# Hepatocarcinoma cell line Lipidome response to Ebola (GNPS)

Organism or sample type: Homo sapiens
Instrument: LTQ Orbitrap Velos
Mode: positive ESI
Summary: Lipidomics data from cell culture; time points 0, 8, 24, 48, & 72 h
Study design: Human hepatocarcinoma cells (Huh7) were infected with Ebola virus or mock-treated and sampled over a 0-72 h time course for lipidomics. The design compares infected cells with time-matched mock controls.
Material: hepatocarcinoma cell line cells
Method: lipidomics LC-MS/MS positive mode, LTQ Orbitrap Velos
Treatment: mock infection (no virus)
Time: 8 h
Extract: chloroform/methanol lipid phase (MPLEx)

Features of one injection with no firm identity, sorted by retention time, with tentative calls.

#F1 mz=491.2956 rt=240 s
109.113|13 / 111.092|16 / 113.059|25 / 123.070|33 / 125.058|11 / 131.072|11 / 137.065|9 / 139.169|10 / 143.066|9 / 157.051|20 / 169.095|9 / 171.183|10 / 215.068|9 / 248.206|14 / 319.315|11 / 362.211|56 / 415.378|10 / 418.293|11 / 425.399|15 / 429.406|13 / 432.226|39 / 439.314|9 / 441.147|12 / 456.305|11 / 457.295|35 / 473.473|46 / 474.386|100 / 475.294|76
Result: Fragments with one fitting formula: 157.051 C8H5N4+, 111.092 C6H11N2+. No confident formula. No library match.

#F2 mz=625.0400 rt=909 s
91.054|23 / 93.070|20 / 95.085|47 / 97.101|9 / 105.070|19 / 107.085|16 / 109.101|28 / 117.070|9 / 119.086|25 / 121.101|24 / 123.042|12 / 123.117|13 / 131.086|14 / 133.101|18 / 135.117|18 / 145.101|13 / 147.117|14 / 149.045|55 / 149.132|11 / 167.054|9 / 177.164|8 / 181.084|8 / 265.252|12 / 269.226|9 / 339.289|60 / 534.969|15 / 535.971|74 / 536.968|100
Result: Fragments with one fitting formula: 149.132 C11H17+, 147.117 C11H15+, 145.101 C11H13+, 135.117 C10H15+, 133.101 C10H13+, 131.086 C10H11+, 123.117 C9H15+, 121.101 C9H13+, 119.086 C9H11+, 117.070 C9H9+, 109.101 C8H13+, 107.085 C8H11+, 105.070 C8H9+, 97.101 C7H13+, 95.085 C7H11+, 93.070 C7H9+, 91.054 C7H7+. Possible markers: 91.054 (benzyl or tropylium). No confident formula. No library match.

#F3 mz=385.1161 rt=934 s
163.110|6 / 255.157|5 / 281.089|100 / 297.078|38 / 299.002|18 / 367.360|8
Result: Reads as siloxane background ion. This scan alone may not settle the call. (p = 0.93)

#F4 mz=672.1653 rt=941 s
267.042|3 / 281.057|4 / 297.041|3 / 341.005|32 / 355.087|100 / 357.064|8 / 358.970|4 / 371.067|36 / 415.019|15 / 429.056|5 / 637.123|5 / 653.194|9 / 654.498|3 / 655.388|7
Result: Reads as siloxane background ion. This scan alone may not settle the call. (p = 0.93)

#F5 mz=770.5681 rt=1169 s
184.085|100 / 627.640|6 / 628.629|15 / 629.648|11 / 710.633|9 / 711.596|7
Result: Ion formula probably C43H81NO8P+. This scan alone may not settle the call. (p = 0.70)

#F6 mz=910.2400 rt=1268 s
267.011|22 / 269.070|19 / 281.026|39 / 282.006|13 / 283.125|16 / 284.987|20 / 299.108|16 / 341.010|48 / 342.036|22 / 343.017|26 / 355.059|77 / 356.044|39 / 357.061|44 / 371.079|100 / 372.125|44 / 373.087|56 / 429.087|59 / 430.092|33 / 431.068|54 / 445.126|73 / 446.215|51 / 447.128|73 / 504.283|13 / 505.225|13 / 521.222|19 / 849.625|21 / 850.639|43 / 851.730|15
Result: Reads as siloxane background ion. This scan alone may not settle the call. (p = 0.93)

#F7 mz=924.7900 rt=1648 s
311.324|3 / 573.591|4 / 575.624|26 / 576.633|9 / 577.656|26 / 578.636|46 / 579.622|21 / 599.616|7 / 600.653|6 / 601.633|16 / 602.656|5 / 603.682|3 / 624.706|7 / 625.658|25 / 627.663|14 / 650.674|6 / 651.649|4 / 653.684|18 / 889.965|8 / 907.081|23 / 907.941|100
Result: Ion formula probably C59H104NO6+. What was isolated is the M+2 isotope of that ion.
